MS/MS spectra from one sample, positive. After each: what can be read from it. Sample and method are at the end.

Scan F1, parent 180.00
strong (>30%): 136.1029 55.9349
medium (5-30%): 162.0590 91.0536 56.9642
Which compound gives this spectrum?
Reads as inorganic or metal-containing ion. A better scan would help confirm this. Confidence 0.78. RT = 3.9 min

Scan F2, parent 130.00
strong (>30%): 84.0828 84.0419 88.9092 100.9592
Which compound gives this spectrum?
Reads as inorganic or metal-containing ion. A better scan would help confirm this. Confidence 0.78. RT = 4.0 min

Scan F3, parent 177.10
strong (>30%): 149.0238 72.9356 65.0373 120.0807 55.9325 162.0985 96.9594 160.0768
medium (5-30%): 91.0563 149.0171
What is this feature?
Formula: undetermined. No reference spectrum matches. RT = 3.9 min

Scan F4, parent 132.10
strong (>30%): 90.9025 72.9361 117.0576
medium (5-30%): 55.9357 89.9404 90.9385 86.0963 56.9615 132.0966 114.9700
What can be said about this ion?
Fragments with one fitting formula: 86.0963 C5H12N+. Formula: undetermined. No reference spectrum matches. The spectrum may be mixed. RT = 3.9 min

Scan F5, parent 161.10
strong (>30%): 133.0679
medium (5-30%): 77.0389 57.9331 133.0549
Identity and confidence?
Reads as inorganic or metal-containing ion. A better scan would help confirm this. Confidence 0.78. RT = 4.0 min

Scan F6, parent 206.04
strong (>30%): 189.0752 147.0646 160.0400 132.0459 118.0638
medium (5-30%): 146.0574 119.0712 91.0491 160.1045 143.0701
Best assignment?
Reads as siloxane background ion. A better scan would help confirm this. Confidence 0.93. RT = 3.9 min

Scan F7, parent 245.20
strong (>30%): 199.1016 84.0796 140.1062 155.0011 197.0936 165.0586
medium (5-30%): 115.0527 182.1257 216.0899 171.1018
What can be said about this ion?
Reads as inorganic or metal-containing ion. A better scan would help confirm this. Confidence 0.78. RT = 3.9 min

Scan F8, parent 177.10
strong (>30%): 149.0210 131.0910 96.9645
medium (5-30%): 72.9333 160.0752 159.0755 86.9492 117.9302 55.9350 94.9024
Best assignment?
Fragments with one fitting formula: 160.0752 C10H10NO+. Formula: undetermined. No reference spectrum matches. The spectrum may be mixed. RT = 4.0 min

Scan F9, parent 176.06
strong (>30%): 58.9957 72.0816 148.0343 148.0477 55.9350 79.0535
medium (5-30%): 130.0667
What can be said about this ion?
Reads as inorganic or metal-containing ion. A better scan would help confirm this. Confidence 0.78. RT = 3.9 min

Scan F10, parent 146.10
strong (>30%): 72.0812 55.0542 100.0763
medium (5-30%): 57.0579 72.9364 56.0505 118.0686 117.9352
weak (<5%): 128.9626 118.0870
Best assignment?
Reads as inorganic or metal-containing ion. A better scan would help confirm this. Confidence 0.78. RT = 3.9 min

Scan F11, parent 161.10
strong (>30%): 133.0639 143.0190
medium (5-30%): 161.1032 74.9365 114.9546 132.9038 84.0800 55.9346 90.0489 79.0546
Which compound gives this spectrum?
Reads as inorganic or metal-containing ion. A better scan would help confirm this. Confidence 0.78. RT = 3.9 min

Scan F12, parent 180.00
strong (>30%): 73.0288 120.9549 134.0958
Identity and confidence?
Reads as inorganic or metal-containing ion. A better scan would help confirm this. Confidence 0.78. RT = 4.0 min

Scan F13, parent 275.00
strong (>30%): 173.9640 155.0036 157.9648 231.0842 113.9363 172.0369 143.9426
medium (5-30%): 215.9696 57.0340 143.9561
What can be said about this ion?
Reads as inorganic or metal-containing ion. A better scan would help confirm this. Confidence 0.78. RT = 3.9 min

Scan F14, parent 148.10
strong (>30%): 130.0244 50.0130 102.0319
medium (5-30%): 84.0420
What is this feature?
Reads as inorganic or metal-containing ion. A better scan would help confirm this. Confidence 0.76. RT = 3.9 min

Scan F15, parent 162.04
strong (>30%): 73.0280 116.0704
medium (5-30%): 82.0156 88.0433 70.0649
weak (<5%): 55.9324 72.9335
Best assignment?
Fragments with one fitting formula: 73.0280 C3H5O2+. Formula: undetermined. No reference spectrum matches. RT = 3.9 min

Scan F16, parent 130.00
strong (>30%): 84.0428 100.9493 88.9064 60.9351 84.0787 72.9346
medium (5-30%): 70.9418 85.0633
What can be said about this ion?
Reads as inorganic or metal-containing ion. A better scan would help confirm this. Confidence 0.78. RT = 3.9 min

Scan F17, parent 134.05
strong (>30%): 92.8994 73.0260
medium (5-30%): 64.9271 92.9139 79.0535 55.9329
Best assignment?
Reads as inorganic or metal-containing ion. A better scan would help confirm this. Confidence 0.78. RT = 3.9 min

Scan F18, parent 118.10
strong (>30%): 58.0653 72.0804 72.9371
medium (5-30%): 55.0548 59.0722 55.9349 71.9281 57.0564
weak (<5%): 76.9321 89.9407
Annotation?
Formula: undetermined. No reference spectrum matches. RT = 3.9 min

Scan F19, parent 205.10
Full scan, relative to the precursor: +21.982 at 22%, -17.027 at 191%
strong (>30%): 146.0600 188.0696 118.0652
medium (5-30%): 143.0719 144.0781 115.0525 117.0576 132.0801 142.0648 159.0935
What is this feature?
Formula: undetermined. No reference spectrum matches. RT = 3.9 min

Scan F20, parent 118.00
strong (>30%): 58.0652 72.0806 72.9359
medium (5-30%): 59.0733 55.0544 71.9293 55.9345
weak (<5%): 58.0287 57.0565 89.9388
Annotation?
Reads as inorganic or metal-containing ion. A better scan would help confirm this. Confidence 0.78. RT = 4.0 min

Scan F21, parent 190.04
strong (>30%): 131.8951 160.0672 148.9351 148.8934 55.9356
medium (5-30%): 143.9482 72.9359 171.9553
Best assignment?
Reads as inorganic or metal-containing ion. A better scan would help confirm this. Confidence 0.78. RT = 3.9 min

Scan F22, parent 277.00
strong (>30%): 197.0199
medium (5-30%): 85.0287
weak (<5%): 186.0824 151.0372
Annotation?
Reads as inorganic or metal-containing ion. A better scan would help confirm this. Confidence 0.78. RT = 4.0 min

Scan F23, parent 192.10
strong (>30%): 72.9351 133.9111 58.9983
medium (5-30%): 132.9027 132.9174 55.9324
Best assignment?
Reads as inorganic or metal-containing ion. A better scan would help confirm this. Confidence 0.78. RT = 3.9 min

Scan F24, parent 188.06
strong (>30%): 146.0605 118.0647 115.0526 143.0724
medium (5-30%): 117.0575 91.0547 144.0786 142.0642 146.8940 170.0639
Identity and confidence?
Reads as inorganic or metal-containing ion. A better scan would help confirm this. Confidence 0.78. RT = 3.9 min

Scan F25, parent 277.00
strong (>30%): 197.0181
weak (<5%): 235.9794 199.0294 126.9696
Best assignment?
Reads as inorganic or metal-containing ion. A better scan would help confirm this. Confidence 0.78. RT = 3.9 min

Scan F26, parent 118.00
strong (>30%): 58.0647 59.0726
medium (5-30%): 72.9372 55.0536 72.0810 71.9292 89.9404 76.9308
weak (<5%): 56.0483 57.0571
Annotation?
Reads as inorganic or metal-containing ion. A better scan would help confirm this. Confidence 0.78. RT = 3.9 min

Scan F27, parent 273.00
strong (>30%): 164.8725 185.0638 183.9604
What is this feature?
Reads as inorganic or metal-containing ion. A better scan would help confirm this. Confidence 0.78. RT = 3.9 min

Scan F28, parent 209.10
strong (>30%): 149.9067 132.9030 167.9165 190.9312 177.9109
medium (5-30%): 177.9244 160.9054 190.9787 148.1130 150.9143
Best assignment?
Reads as inorganic or metal-containing ion. Confidence 0.80. RT = 3.9 min

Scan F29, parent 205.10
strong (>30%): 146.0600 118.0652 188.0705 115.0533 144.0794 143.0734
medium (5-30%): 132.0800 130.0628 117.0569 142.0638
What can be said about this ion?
Formula: undetermined. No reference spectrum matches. RT = 4.0 min

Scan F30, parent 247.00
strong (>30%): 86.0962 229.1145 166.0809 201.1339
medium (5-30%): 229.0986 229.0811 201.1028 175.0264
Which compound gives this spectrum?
Reads as inorganic or metal-containing ion. A better scan would help confirm this. Confidence 0.78. RT = 3.9 min

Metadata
Organism: Mus musculus
Mass spectrometer: ABI Sciex 5600 TripleTOF
Genotype: Ahr heterozygous (Ahr+/-)
Treatment: none (chow diet)
Material: serum
This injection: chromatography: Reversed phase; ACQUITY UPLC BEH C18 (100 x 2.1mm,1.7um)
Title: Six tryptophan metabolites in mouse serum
